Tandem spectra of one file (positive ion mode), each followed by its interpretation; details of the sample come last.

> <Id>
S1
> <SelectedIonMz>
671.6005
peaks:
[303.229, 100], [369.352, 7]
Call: The ion is C40H80NO6+. What was isolated is the M+1 isotope of that ion. The spectrum may be mixed. tR 718 s. CE 23.

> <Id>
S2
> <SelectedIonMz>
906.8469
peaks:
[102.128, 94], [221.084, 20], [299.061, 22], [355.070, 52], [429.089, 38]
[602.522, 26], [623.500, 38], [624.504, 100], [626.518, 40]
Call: Tentative composition C57H112NO6+. A better scan would help confirm this. tR 721 s. CE 23.

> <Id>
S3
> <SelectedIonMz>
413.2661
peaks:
[61.903, 1], [76.064, 1], [103.103, 1], [189.016, 1] [C8H6NaO4+], [202.090, 1]
[230.980, 1], [255.786, 1], [301.141, 9] [C16H22NaO4+ (loss of C8H16)], [333.175, 1], [413.266, 100] [precursor]
Call: [M+Na]+ of C24H38O4; a weak lead is Dioctyl Phthalate, CCCCCCCCOC(=O)c1ccccc1C(=O)OCCCCCCCC or something close to it. (p = 0.61). tR 721 s. CE 23.
Candidates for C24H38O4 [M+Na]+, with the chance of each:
  Dioctyl Phthalate, CCCCCCCCOC(=O)c1ccccc1C(=O)OCCCCCCCC, p=0.61
  Diisooctyl phthalate, CC(C)CCCCCOC(=O)c1ccccc1C(=O)OCCCCCC(C)C, p=0.10
  CCCCCCCCOC(=O)c1ccccc1C(=O)OCC(C)CC(C)(C)C, p=0.04
  none of these, p=0.25

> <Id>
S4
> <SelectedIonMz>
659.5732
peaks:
[291.229, 21] [C17H32NaO2+], [369.351, 2] [C27H45+], [659.573, 100] [precursor]
Call: Tentatively the lipid CE 17:1 (C44H76O2, [M+Na]+). (p = 0.53). tR 723 s. CE 23.

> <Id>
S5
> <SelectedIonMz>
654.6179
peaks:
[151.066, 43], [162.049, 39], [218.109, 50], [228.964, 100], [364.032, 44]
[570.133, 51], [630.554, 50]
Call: Tentative composition C44H80NO2+. This ion alone may not settle the call. Much of the strong signal is not assigned to this ion. tR 724 s. CE 23.

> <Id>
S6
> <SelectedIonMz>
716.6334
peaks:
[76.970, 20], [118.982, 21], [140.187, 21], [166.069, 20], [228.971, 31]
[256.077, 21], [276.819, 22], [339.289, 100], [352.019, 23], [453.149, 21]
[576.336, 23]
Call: Tentative composition C49H82NO2+. A better scan would help confirm this. Much of the strong signal is not assigned to this ion. tR 725 s. CE 23.

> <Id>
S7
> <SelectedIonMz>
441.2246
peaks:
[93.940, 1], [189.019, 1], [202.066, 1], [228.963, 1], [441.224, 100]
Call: Tentative composition C24H34NaO6+. tR 727 s. CE 23.

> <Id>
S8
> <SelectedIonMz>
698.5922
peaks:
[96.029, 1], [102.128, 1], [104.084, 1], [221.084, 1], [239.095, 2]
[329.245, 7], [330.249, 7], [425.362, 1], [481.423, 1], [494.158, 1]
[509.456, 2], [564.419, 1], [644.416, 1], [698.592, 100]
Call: Tentative composition C47H78NaO2+. What was isolated is the M+1 isotope of that ion. The spectrum may be mixed. tR 732 s. CE 23.

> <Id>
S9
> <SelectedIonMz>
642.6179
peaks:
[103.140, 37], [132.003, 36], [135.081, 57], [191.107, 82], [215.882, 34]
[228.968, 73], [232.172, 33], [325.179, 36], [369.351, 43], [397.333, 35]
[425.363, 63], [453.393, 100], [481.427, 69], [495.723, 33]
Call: Tentative composition C43H80NO2+. Much of the strong signal is not assigned to this ion. The spectrum may be mixed. tR 734 s. CE 23.

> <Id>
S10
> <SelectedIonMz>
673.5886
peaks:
[305.245, 19] [C18H34NaO2+], [369.352, 2] [C27H45+], [673.588, 100] [precursor]
Call: Tentatively the lipid CE 18:1 (C45H78O2, [M+Na]+). (p = 0.54). tR 736 s. CE 23.

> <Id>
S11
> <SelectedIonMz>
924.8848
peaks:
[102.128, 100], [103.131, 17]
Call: Tentative composition C58H116NO6+. What was isolated is the M+2 isotope of that ion. (p = 0.71). tR 741 s. CE 23.

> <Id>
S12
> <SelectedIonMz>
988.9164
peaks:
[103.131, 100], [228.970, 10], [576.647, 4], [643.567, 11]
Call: Tentative composition C63H120NO6+. What was isolated is the M+2 isotope of that ion. tR 742 s. CE 23.

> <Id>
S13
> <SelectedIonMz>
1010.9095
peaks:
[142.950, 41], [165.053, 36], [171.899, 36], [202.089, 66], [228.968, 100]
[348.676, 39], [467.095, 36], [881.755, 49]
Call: Tentative composition C65H120NO6+. Much of the strong signal is not assigned to this ion. tR 742 s. CE 23.

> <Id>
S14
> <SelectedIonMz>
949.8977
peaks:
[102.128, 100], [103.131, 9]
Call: Tentative composition C60H118NO6+. What was isolated is the M+1 isotope of that ion. (p = 0.78). tR 743 s. CE 23.

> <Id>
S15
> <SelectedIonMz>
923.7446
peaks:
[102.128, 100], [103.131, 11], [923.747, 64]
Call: The ion is C57H104KO6+. This ion alone may not settle the call. Much of the strong signal is not assigned to this ion. The spectrum may be mixed. tR 744 s. CE 23.

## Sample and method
Source: Homo sapiens
Instrument: Thermo Orbitrap Exploris 240
Study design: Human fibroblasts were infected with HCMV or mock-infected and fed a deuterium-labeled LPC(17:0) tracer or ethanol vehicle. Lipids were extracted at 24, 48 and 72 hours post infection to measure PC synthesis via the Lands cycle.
Treatment: HCMV infection (TB40/E-GFP)
Strain: HFF-hTERT fibroblasts
Material: cultured fibroblast cells
Time: 48 hours post infection
Dataset: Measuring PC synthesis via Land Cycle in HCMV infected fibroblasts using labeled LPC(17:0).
